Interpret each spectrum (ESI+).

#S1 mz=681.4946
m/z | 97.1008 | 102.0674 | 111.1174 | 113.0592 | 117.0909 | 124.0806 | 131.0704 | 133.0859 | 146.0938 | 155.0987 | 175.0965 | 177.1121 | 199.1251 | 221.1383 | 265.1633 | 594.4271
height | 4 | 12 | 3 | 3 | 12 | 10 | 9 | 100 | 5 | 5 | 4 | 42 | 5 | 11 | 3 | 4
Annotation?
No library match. No confident formula. Small ions: 133.0859 C6H13O3+, 131.0704 C6H11O3+, 117.0909 C6H13O2+. Retention 1644 s.

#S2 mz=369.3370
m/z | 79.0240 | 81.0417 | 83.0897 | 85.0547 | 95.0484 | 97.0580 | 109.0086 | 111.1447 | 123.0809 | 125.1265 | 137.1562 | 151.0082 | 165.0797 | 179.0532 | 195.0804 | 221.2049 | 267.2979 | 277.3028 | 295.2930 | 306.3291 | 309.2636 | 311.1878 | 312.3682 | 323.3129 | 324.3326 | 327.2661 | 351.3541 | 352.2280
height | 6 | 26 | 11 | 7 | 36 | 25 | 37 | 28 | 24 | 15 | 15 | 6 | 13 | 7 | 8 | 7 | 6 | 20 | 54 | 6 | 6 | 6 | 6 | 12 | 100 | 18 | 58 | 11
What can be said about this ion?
Tentative composition C23H45O3+. A better scan would help confirm this. Retention 2389 s.

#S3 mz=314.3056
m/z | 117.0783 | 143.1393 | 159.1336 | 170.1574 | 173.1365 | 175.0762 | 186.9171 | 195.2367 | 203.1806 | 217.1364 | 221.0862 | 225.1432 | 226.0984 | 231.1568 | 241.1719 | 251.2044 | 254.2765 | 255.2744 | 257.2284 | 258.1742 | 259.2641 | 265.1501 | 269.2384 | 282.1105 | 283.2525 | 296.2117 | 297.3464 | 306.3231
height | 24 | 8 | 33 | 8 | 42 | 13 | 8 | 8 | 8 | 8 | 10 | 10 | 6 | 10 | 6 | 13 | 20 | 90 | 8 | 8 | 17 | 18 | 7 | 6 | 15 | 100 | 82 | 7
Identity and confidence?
Tentative composition C19H40NO2+. Much of the strong signal is not assigned to this ion. Retention 1585 s.

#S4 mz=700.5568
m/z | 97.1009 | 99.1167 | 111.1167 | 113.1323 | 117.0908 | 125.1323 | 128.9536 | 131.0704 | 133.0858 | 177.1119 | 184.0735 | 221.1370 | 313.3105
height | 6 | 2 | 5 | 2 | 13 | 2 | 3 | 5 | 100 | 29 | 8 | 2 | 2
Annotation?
[M+NH4]+ of C36H74O11; a weak lead is CCCCCCCCCCCCCCCCOCCOCCOCCOCCOCCOCCOCCOCCOCCOCCO or something close to it. Likely class: Organooxygen compounds. Retention 1622 s.
Structure candidates for C36H74O11 [M+NH4]+, most likely first: CCCCCCCCCCCCCCCCOCCOCCOCCOCCOCCOCCOCCOCCOCCOCCO (31%); other (69%)
Peak formulas, by exact mass: 97.1009 C7H13+; 111.1167 C8H15+; 117.0908 C6H13O2+; 131.0704 C6H11O3+; 133.0858 C6H13O3+; 177.1119 C8H17O4+

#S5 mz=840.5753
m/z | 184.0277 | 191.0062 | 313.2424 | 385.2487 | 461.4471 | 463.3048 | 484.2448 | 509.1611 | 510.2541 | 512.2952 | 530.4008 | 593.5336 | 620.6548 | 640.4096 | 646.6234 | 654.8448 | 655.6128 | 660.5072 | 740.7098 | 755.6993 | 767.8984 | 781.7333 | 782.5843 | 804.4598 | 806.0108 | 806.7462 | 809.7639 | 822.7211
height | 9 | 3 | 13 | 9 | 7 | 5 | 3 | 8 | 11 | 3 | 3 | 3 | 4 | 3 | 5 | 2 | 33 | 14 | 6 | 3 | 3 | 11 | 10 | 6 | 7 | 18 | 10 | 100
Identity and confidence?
Tentative composition C46H83NO10P+. Much of the strong signal is not assigned to this ion. Retention 2444 s.

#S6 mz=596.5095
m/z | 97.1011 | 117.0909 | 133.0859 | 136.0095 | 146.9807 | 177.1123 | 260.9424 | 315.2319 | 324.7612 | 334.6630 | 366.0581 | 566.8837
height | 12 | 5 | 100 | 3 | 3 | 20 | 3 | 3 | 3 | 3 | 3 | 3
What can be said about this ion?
[M+NH4]+ of C32H66O8; a weak lead is CCCCCCCCCCCCCCCCCCOCCOCCOCCOCCOCCOCCOCCO or something close to it. Likely class: Organooxygen compounds. Retention 2124 s.
Structure candidates for C32H66O8 [M+NH4]+, most likely first: CCCCCCCCCCCCCCCCCCOCCOCCOCCOCCOCCOCCOCCO (38%); other (62%)
Peak formulas, by exact mass: 97.1011 C7H13+; 117.0909 C6H13O2+

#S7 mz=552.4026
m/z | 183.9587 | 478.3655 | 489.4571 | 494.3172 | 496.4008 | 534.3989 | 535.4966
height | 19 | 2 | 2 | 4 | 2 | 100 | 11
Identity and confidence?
The ion is C28H59NO7P+. A better scan would help confirm this. Retention 1881 s.

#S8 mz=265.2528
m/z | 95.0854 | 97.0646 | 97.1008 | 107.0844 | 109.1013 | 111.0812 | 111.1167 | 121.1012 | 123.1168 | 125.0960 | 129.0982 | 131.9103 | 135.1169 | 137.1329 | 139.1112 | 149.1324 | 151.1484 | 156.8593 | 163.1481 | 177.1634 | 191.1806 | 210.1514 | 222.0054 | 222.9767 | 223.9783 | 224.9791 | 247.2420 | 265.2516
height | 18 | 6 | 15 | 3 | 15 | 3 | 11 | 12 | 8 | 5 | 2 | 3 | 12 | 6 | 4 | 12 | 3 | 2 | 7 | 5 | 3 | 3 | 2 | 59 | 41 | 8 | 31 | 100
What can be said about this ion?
The ion is C18H33O+. Likely class: Fatty Acyls. Retention 1745 s.
Peak formulas, by exact mass: 95.0854 C7H11+ (loss of C11H22O); 97.0646 C6H9O+ (loss of C12H24); 97.1008 C7H13+ (loss of C11H20O); 109.1013 C8H13+ (loss of C10H20O); 111.0812 C7H11O+ (loss of C11H22); 111.1167 C8H15+ (loss of C10H18O); 121.1012 C9H13+ (loss of C9H20O); 123.1168 C9H15+ (loss of C9H18O); 125.0960 C8H13O+ (loss of C10H20); 135.1169 C10H15+ (loss of C8H18O); 137.1329 C10H17+ (loss of C8H16O); 139.1112 C9H15O+ (loss of C9H18); 149.1324 C11H17+ (loss of C7H16O); 151.1484 C11H19+ (loss of C7H14O); 163.1481 C12H19+ (loss of C6H14O); 177.1634 C13H21+ (loss of C5H12O); 247.2420 C18H31+ (loss of H2O); 265.2516 C18H33O+ (precursor)

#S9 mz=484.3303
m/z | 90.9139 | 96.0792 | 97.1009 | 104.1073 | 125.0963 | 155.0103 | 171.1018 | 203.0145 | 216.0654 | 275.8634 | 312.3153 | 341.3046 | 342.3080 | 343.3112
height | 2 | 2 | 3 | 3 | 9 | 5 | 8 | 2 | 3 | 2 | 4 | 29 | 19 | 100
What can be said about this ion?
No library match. No confident formula. Precursor loses C2H8NO4P to 343.3112. Small ions: 171.1018 C9H15O3+, 125.0963 C8H13O+. Retention 1504 s.

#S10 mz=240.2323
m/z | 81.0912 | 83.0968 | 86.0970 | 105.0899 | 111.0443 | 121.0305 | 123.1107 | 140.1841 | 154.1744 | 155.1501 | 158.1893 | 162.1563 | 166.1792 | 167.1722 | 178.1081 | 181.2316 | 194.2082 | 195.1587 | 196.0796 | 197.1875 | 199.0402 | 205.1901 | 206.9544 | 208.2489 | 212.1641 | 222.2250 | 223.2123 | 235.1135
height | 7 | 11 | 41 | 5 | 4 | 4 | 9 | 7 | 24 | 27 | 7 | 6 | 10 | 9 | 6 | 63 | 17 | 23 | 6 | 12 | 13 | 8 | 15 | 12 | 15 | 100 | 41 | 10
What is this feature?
Tentative composition C15H30NO+. Much of the strong signal is not assigned to this ion. Retention 1596 s.

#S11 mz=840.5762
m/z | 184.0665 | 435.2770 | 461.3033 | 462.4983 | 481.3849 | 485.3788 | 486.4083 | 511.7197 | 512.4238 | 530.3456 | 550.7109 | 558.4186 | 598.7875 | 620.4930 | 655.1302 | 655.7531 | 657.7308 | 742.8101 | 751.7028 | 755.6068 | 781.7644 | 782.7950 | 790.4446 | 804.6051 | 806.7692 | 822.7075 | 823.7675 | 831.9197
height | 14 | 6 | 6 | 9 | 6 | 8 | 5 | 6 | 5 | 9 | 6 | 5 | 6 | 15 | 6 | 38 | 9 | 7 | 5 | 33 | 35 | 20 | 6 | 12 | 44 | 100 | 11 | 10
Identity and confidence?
Tentative composition C46H83NO10P+. A better scan would help confirm this. Much of the strong signal is not assigned to this ion. Retention 2386 s.

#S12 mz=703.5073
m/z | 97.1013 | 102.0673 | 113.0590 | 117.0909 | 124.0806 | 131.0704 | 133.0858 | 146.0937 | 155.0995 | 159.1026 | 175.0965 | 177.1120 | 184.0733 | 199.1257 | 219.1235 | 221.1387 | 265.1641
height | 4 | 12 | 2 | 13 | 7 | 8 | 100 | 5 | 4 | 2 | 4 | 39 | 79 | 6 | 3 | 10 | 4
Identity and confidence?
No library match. No confident formula. Small ions: 133.0858 C6H13O3+, 131.0704 C6H11O3+, 117.0909 C6H13O2+. Retention 1632 s.

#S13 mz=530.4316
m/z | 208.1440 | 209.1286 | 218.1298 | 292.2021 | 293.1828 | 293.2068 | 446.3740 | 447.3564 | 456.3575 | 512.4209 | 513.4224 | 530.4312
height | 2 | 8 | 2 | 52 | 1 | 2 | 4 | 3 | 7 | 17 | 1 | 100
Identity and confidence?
Ion C32H56N3O3+, likely [M+H]+ of C32H55N3O3; structure open. Retention 2025 s.
Structure candidates for C32H55N3O3 [M+H]+, most likely first: CCCCCCCCCCCCCCCC(=O)Nc1cc(NC(=O)C(C)(C)C)cc(NC(=O)C(C)(C)C)c1 (in silico) (17%); other (83%)
Peak formulas, by exact mass: 209.1286 C11H17N2O2+; 292.2021 C16H26N3O2+; 446.3740 C27H48N3O2+ (loss of C5H8O); 447.3564 C27H47N2O3+ (loss of C5H9N); 456.3575 C28H46N3O2+ (loss of C4H10O); 512.4209 C32H54N3O2+ (loss of H2O); 530.4312 C32H56N3O3+ (precursor)

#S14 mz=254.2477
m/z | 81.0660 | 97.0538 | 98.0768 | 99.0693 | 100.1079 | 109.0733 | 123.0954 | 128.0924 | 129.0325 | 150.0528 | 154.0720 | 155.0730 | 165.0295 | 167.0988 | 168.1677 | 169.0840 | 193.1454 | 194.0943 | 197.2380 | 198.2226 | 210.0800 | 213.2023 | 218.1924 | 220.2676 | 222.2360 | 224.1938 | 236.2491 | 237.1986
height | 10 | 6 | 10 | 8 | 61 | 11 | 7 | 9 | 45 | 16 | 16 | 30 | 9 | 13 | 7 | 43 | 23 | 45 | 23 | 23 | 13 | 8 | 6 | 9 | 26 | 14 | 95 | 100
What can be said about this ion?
Tentative composition C16H32NO+. A better scan would help confirm this. Much of the strong signal is not assigned to this ion. Retention 1583 s.

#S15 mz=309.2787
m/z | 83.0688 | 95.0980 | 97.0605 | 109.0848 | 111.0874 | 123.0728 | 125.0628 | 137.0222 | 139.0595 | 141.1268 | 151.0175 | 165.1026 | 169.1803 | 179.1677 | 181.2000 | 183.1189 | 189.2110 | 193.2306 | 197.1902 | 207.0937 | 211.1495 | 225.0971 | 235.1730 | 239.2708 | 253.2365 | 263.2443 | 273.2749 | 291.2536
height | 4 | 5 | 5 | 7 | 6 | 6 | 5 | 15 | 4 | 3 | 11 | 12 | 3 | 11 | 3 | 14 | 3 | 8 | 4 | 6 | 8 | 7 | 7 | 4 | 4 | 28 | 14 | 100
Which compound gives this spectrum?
The ion is C20H37O2+. A better scan would help confirm this. Much of the strong signal is not assigned to this ion. Retention 1637 s.

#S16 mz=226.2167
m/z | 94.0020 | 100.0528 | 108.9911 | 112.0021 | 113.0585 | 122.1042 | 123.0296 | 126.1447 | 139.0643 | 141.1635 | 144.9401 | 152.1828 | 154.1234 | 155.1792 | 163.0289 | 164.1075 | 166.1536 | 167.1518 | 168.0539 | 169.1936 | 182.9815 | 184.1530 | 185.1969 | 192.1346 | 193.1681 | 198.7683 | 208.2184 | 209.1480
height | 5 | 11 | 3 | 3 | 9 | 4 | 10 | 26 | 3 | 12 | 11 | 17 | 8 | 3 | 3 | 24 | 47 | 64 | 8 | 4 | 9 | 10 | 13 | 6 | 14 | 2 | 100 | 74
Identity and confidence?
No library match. No confident formula. Small ions: 154.1234 C9H16NO+, 141.1635 C10H21+. Retention 1773 s.

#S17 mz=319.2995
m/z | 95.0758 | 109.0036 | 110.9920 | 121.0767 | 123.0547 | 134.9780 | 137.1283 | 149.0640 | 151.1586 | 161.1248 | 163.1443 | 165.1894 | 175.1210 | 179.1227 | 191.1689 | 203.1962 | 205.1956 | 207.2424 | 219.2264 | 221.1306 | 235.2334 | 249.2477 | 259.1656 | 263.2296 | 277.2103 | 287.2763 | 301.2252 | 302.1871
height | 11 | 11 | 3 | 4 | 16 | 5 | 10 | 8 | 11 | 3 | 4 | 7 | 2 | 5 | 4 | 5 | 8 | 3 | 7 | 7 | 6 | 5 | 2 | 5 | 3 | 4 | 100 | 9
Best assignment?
The ion is C22H39O+. A better scan would help confirm this. Much of the strong signal is not assigned to this ion. Retention 1975 s.

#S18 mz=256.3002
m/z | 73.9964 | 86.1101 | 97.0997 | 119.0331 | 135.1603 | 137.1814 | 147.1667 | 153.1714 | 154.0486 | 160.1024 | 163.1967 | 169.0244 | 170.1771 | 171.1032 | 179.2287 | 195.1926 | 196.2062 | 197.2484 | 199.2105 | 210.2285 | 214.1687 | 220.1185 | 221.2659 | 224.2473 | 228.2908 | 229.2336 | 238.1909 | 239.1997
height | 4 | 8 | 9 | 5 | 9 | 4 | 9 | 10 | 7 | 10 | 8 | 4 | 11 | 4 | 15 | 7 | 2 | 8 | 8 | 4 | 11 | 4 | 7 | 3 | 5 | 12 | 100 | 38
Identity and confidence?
Tentative composition C17H38N+. Much of the strong signal is not assigned to this ion. Retention 1927 s.

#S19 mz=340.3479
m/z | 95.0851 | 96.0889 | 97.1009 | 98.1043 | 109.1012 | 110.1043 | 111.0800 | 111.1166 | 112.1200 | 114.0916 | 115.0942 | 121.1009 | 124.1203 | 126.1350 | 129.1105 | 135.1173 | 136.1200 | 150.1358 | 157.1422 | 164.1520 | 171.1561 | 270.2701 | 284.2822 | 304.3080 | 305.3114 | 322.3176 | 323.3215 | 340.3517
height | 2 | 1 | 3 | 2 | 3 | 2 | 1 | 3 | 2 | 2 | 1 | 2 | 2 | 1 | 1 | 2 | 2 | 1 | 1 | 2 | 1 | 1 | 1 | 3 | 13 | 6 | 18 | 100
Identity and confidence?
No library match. No confident formula. Precursor loses NH3 to 323.3215, H2O + NH3 to 305.3114. Small ions: 135.1173 C10H15+, 121.1009 C9H13+, 114.0916 C6H12NO+, 111.1166 C8H15+, 109.1012 C8H13+, 97.1009 C7H13+, 95.0851 C7H11+. Retention 2342 s.

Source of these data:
Organism: Homo sapiens
Instrument: LTQ Orbitrap Velos
Material: primary lung fibroblasts
Method: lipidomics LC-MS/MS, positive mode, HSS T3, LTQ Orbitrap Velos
Time: 48 h
Treatment: mock infection (no virus)
Title: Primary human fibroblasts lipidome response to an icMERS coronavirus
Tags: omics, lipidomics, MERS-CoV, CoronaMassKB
